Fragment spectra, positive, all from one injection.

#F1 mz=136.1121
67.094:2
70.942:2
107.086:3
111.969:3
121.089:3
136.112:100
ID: The ion is C9H14N+. tR 435 s.

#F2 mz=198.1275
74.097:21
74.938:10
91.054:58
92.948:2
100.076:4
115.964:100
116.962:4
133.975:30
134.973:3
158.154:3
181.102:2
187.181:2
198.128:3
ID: The ion is C14H16N+. Some main peaks are unassigned, so the spectrum may be mixed. tR 435 s.

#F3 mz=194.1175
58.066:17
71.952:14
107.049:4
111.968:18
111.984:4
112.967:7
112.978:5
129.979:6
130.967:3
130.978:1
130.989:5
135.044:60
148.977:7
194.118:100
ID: Neutral losses: C3H9N to 135.044. C11H16NO2+; most likely C11H16NO2 as [M]+. No structure assigned. Confidence 0.74. tR 435 s.
Ranked candidates for C11H16NO2 [M]+: 0.53 (4-carboxyphenyl)methyl-trimethylazanium, C[N+](C)(C)Cc1ccc(C(=O)O)cc1; 0.47 something else

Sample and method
Organism or sample type: Rattus norvegicus
Acquired on: Q Exactive
Preparation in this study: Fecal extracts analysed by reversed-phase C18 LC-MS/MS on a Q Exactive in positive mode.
Sample: setting: normal light-dark cycle; treatment: control diet; material: feces
Dataset: ONR Primary - Rat - fecal
